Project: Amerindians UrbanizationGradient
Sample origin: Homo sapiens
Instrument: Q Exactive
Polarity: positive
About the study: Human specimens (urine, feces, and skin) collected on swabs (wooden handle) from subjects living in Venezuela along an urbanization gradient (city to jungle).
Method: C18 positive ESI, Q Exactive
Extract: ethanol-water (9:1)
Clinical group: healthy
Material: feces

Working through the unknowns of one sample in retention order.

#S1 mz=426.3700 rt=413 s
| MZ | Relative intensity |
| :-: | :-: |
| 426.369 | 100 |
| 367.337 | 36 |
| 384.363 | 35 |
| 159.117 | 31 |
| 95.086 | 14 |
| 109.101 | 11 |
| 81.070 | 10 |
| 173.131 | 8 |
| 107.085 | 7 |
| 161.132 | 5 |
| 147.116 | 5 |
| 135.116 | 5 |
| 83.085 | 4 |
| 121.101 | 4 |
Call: By mass alone: 161.132 C12H17+, 159.117 C12H15+, 147.116 C11H15+, 135.116 C10H15+, 109.101 C8H13+, 107.085 C8H11+, 95.086 C7H11+, 83.085 C6H11+, 81.070 C6H9+.

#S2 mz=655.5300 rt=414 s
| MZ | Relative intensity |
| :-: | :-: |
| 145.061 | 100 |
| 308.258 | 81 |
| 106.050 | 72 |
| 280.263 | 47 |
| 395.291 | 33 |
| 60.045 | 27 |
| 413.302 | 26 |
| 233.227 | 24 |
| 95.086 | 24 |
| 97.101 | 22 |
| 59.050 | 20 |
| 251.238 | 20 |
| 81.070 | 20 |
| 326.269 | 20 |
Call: Ion C37H71N2O7+, likely [M+H]+ of C37H70N2O7; structure open. (p = 1.00).
Possible structures for C37H70N2O7 [M+H]+ (probability): 0.30 CC(C)CCCCCCCCCCCC(=O)OC(CCCCCCCCCCCC(C)C)CC(=O)NCC(=O)NC(CO)C(=O)O; 0.03 NAGlySer 15:0/17:0, CCCCCCCCCCCCCCC(=O)OC(CCCCCCCC)CCCCCCCC(=O)NCC(=O)NC(CO)C(=O)O; 0.67 something else
Fragment ions: 413.302 = C22H41N2O5+; 395.291 = C22H39N2O4+; 326.269 = C19H36NO3+; 308.258 = C19H34NO2+; 280.263 = C18H34NO+; 251.238 = C17H31O+; 233.227 = C17H29+; 145.061 = C5H9N2O3+; 106.050 = C3H8NO3+; 97.101 = C7H13+; 95.086 = C7H11+; 81.070 = C6H9+; 60.045 = C2H6NO+; 59.050 = C3H7O+

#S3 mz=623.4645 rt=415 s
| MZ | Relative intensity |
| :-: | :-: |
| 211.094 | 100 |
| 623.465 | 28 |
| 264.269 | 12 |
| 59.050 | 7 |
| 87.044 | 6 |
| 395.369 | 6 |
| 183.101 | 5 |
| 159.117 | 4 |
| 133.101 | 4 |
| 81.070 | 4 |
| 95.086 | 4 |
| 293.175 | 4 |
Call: Ion C38H64NaO5+, likely [M+Na]+ of C38H64O5; structure open. Another ion of the same compound would help confirm this. (p = 0.72).
Fragment ions: 623.465 = C38H64NaO5+ (precursor); 395.369 = C29H47+; 293.175 = C17H25O4+; 211.094 = C9H16NaO4+; 183.101 = C10H15O3+; 159.117 = C12H15+; 95.086 = C7H11+; 87.044 = C4H7O2+; 81.070 = C6H9+; 59.050 = C3H7O+
